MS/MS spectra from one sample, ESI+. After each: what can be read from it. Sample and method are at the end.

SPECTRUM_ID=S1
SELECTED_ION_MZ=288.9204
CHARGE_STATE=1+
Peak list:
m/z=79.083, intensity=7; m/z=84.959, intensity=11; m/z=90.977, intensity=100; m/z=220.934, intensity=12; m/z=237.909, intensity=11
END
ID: Reads as inorganic or metal-containing ion. Elutes at 2.6 min.

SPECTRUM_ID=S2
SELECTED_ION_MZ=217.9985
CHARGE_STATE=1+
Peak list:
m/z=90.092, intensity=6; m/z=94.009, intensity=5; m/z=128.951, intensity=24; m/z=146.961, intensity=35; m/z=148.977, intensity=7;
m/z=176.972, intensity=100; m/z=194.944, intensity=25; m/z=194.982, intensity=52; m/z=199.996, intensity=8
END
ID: Reads as inorganic or metal-containing ion. Elutes at 2.8 min.

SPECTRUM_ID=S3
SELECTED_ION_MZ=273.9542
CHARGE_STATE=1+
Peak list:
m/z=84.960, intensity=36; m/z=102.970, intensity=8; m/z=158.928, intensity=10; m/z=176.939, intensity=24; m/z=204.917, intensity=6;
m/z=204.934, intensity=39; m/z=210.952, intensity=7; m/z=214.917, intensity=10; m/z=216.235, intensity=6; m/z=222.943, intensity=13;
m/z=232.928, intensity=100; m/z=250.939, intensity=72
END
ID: Reads as inorganic or metal-containing ion. Elutes at 3.2 min.

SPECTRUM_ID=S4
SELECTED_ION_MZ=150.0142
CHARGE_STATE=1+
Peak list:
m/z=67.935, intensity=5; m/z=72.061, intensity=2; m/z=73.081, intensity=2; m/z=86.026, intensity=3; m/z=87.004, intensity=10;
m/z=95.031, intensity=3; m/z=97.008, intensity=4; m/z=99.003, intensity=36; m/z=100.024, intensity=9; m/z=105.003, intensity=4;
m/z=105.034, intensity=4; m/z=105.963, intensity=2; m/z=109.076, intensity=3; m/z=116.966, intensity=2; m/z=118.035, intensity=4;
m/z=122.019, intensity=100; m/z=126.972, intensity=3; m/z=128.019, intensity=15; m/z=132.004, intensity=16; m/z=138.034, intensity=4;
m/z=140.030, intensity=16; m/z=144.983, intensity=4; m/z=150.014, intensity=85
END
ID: Precursor loses H2O to 132.004, CO to 122.019. Elutes at 3.8 min.

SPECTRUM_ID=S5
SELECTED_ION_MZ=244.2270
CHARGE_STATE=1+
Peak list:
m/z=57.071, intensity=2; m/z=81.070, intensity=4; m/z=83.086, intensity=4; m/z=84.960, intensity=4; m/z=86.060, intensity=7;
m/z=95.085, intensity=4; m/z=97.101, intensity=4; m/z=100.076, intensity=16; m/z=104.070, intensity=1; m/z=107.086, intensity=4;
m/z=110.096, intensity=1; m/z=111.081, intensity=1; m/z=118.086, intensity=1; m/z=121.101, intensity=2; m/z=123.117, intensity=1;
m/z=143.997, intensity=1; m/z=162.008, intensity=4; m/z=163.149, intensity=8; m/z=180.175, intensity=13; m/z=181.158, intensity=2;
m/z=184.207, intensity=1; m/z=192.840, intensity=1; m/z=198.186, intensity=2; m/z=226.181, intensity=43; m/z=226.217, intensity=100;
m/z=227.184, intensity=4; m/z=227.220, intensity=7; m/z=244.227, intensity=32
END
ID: Likely formula C14H29NO2 ([M+H]+, ion C14H30NO2+). Elutes at 4.4 min.
Peak assignments: 244.227 = C14H30NO2+ precursor | 226.217 = C14H28NO+ (loss of H2O) | 180.175 = C12H22N+ (loss of C2H8O2) | 163.149 = C12H19+ (loss of C2H11NO2) | 100.076 = C5H10NO+ | 86.060 = C4H8NO+ | 83.086 = C6H11+

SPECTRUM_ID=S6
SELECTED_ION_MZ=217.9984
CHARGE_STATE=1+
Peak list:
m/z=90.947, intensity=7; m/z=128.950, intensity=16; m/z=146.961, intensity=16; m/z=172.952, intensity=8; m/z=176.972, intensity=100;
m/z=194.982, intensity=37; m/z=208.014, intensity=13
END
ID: Reads as inorganic or metal-containing ion. Elutes at 4.4 min.

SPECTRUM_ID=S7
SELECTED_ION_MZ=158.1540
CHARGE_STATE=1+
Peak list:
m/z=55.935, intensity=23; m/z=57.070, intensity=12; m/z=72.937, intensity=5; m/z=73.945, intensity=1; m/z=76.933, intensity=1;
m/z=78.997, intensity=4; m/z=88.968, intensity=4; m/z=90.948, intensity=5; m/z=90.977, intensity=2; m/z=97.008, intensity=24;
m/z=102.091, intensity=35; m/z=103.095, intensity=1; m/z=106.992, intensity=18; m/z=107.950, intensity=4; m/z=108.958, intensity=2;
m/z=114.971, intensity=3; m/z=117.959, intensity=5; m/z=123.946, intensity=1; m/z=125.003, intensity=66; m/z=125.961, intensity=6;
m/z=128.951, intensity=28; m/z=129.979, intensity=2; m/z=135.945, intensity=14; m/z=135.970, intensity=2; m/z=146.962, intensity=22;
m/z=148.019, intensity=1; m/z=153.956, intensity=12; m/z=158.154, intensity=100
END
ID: Likely formula C9H19NO ([M+H]+, ion C9H20NO+). Much of the strong signal is not assigned to this ion. Elutes at 4.5 min.

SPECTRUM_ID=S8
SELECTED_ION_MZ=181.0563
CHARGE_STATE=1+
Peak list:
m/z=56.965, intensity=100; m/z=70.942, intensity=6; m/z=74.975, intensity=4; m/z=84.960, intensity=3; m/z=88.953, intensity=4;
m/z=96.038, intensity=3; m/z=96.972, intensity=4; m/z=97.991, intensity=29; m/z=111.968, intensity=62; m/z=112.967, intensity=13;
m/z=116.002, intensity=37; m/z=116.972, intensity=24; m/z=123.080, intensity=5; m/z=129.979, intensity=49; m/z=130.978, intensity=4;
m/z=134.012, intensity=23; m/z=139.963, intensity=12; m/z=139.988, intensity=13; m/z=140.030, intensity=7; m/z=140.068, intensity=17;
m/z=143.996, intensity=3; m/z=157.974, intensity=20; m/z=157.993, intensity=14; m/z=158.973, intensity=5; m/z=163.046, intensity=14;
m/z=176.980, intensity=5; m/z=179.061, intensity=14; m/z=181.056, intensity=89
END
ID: Precursor loses H2O to 163.046. Elutes at 4.7 min.

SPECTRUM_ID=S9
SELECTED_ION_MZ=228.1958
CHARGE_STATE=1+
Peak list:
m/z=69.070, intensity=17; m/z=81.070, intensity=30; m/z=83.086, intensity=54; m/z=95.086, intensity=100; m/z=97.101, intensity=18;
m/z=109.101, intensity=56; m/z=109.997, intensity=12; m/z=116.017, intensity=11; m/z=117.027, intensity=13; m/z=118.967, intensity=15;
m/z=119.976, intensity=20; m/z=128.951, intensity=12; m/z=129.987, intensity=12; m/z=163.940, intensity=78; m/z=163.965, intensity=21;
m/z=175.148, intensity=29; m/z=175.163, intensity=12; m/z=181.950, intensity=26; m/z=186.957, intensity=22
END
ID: The ion is C13H26NO2+. A better scan would help confirm this. Elutes at 4.7 min.
Peak assignments: 175.148 = C13H19+ (loss of 2 H2O + NH3) | 109.101 = C8H13+ | 97.101 = C7H13+ | 95.086 = C7H11+ | 83.086 = C6H11+ | 81.070 = C6H9+ | 69.070 = C5H9+

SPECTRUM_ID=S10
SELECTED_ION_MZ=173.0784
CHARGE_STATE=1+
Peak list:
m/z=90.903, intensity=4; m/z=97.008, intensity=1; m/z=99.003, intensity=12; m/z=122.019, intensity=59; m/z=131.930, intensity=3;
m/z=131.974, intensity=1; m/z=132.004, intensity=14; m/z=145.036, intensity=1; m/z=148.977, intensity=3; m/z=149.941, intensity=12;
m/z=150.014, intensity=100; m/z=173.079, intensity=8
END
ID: Ion formula probably C6H14NaO4+. This spectrum alone may not be enough to confirm it. Much of the strong signal is not assigned to this ion. Elutes at 4.8 min.

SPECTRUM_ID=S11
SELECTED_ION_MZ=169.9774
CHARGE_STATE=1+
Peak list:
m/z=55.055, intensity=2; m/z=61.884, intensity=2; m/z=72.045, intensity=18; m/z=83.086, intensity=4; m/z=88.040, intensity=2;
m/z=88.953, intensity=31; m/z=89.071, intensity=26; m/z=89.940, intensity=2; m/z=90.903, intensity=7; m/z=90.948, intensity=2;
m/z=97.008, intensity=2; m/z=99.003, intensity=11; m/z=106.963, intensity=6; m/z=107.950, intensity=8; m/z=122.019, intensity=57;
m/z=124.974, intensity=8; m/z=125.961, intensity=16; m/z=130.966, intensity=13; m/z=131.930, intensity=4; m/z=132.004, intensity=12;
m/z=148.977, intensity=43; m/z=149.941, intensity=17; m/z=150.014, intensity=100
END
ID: Reads as inorganic or metal-containing ion. Elutes at 4.8 min.

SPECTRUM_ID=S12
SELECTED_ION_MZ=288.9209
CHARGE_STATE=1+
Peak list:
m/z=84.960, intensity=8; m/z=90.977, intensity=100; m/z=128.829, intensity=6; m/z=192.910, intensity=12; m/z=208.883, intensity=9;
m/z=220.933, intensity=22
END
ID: Reads as inorganic or metal-containing ion. Elutes at 5.2 min.

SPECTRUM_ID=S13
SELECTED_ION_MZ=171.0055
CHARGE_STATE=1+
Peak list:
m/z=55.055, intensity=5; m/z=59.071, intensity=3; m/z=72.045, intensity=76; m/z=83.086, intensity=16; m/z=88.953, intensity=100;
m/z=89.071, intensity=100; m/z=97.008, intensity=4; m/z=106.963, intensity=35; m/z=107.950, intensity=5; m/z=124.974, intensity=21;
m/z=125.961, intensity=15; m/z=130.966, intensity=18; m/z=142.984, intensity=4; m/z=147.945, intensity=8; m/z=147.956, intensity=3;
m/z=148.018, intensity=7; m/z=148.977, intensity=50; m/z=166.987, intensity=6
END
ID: No confident match or formula. Elutes at 5.4 min.

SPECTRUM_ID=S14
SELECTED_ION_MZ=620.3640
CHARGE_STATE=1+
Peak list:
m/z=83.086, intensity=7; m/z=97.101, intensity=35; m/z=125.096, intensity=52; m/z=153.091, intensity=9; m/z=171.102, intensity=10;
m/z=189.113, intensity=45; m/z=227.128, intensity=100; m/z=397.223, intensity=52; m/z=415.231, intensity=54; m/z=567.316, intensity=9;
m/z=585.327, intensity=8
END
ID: Ion formula probably C30H54NO12+. Elutes at 5.6 min.
Peak assignments: 585.327 = C30H49O11+ (loss of H2O + NH3) | 567.316 = C30H47O10+ (loss of 2 H2O + NH3) | 415.231 = C21H35O8+ | 397.223 = C21H33O7+ | 227.128 = C12H19O4+ | 189.113 = C9H17O4+ | 171.102 = C9H15O3+ | 153.091 = C9H13O2+ | 125.096 = C8H13O+ | 97.101 = C7H13+ | 83.086 = C6H11+

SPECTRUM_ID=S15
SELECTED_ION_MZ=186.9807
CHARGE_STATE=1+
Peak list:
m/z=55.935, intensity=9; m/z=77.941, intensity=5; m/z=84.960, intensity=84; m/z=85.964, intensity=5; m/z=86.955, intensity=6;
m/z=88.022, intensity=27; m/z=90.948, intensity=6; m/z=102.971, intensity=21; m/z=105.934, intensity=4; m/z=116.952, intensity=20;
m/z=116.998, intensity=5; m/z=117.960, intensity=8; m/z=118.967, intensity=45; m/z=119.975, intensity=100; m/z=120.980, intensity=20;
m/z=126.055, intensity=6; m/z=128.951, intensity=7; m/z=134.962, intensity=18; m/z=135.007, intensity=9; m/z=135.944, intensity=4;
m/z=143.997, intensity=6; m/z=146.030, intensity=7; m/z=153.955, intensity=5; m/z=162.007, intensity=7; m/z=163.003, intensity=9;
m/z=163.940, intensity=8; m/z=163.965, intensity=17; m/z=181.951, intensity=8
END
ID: Reads as inorganic or metal-containing ion. A better scan would help confirm this. Elutes at 6.0 min.

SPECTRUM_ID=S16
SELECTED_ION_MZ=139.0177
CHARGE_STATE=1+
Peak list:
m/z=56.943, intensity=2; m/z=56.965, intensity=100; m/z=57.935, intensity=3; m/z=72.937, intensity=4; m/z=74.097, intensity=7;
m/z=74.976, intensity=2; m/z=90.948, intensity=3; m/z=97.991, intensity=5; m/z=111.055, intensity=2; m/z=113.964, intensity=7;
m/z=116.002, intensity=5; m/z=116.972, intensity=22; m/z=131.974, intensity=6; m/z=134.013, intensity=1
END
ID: Reads as inorganic or metal-containing ion. Elutes at 6.8 min.

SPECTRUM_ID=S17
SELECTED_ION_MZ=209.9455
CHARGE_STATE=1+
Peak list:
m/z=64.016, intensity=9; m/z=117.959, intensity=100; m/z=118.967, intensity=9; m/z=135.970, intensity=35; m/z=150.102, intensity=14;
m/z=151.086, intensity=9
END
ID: Reads as inorganic or metal-containing ion. A better scan would help confirm this. Elutes at 9.1 min.

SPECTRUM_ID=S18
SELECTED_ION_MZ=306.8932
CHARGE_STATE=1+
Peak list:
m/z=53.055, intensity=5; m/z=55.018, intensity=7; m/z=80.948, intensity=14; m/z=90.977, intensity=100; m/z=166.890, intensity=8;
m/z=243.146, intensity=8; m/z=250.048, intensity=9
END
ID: Reads as inorganic or metal-containing ion. Elutes at 9.1 min.

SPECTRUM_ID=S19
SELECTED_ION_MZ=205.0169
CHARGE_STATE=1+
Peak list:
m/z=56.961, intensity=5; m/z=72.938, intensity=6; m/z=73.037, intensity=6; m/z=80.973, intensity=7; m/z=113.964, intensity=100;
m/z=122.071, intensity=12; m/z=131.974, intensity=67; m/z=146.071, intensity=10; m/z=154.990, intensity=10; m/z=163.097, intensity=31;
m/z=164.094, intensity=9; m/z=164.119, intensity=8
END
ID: Reads as inorganic or metal-containing ion. Elutes at 9.4 min.

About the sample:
Source: Rattus norvegicus
MS platform: maXis
Run details: blank injection
Sample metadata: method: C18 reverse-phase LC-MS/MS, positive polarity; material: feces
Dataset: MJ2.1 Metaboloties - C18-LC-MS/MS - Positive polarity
